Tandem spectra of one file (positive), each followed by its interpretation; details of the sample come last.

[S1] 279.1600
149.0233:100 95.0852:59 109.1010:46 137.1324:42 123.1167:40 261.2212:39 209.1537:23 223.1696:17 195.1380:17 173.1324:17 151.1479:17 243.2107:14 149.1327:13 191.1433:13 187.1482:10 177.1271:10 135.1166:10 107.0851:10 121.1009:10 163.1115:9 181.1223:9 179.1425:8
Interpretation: C16H23O4+; most likely C16H22O4 as [M+H]+. No structure assigned. Class: Benzene and substituted derivatives. Estimated probability 0.96. Elutes at 8.5 min.
Peak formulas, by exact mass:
  95.0852: C7H11+
  107.0851: C8H11+
  109.1010: C8H13+
  121.1009: C9H13+
  123.1167: C9H15+
  135.1166: C10H15+
  137.1324: C10H17+
  149.0233: C8H5O3+
  149.1327: C11H17+
  151.1479: C11H19+
  163.1115: C11H15O+
  173.1324: C13H17+
  177.1271: C12H17O+
  179.1425: C12H19O+
  181.1223: C11H17O2+
  187.1482: C14H19+
  191.1433: C13H19O+
  195.1380: C12H19O2+
  209.1537: C13H21O2+
  223.1696: C14H23O2+
Possible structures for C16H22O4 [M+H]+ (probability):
  Dibutyl phthalate, CCCCOC(=O)c1ccccc1C(=O)OCCCC: 0.30
  Diisobutyl phthalate, CC(C)COC(=O)c1ccccc1C(=O)OCC(C)C: 0.10
  MEHP, CCCCC(CC)COC(=O)c1ccccc1C(=O)O: 0.04
  other: 0.56

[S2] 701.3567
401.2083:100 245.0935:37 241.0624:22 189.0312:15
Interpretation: Tentative composition C35H59O10P2+. Estimated probability 0.75. Elutes at 8.6 min.
Peak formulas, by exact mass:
  189.0312: C7H10O4P+
  241.0624: C11H14O4P+
  245.0935: C11H18O4P+
  401.2083: C20H34O6P+

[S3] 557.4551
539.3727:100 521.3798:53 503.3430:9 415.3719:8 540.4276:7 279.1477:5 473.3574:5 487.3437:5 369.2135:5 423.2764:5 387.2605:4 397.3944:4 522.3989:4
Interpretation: Tentative composition C36H61O4+. A better scan would help confirm this. Elutes at 8.7 min.

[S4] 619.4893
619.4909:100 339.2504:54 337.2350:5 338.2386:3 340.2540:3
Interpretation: Tentative composition C36H68NaO6+. Estimated probability 0.61. Elutes at 8.8 min.
Peak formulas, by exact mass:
  337.2350: C18H34NaO4+
  339.2504: C18H36NaO4+
  619.4909: C36H68NaO6+ precursor

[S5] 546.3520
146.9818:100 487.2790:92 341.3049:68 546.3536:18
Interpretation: Probably LPC 18:0, C26H54NO7P, as [M+Na]+. Estimated probability 0.74. Elutes at 8.8 min.
Peak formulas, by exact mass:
  146.9818: C2H5NaO4P+
  341.3049: C21H41O3+
  487.2790: C23H45NaO7P+
  546.3536: C26H54NNaO7P+ precursor

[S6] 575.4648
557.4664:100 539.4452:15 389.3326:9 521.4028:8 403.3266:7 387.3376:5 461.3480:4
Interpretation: Composition C36H63O5+; not identified further. A better scan would help confirm this. Much of the strong signal is not assigned to this ion. Elutes at 8.8 min.

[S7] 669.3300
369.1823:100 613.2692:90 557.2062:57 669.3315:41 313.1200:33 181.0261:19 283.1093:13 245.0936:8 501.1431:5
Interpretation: Precursor loses C4H8 to 613.2692. Ranked ion formulas (unconfirmed): C34H55O9P2+, score 0.23. Elutes at 8.9 min.

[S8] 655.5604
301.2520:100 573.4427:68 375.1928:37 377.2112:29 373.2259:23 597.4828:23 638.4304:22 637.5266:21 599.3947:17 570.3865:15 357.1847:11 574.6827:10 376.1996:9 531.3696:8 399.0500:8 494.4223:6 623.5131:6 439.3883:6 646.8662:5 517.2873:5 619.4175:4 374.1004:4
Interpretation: Tentative composition C38H75N2O6+. Elutes at 9.0 min.

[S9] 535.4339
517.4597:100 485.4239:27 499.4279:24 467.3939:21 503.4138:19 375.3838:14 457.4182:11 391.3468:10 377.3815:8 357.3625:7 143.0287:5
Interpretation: Tentative composition C33H59O5+. A better scan would help confirm this. Much of the strong signal is not assigned to this ion. Elutes at 9.3 min.

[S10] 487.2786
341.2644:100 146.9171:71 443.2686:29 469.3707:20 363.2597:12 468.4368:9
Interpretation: Tentative composition C23H45NaO7P+. A better scan would help confirm this. Elutes at 9.3 min.

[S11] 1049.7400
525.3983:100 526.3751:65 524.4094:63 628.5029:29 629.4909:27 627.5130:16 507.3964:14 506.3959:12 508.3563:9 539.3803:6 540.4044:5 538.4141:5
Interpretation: Tentative composition C52H109N2O14P2+. The selected precursor is its M+2 isotope peak. Elutes at 9.3 min.

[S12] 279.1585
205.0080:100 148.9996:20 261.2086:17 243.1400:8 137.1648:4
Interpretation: Composition C16H23O4+; not identified further. A better scan would help confirm this. Much of the strong signal is not assigned to this ion. Elutes at 9.4 min.

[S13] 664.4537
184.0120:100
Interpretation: Tentative composition C34H67NO9P+. A better scan would help confirm this. Estimated probability 0.71. Elutes at 9.4 min.

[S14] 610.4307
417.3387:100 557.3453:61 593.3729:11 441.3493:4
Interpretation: Composition C34H60NO8+; not identified further. A better scan would help confirm this. Elutes at 9.5 min.

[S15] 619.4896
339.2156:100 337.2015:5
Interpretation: Ranked ion formulas (unconfirmed): C38H67O6+, score 0.10. Elutes at 9.6 min.

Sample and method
Organism: Homo sapiens
Acquired on: LTQ Velos ETD
Material: blood plasma
Method: LC-MS/MS lipidomics positive mode
Clinical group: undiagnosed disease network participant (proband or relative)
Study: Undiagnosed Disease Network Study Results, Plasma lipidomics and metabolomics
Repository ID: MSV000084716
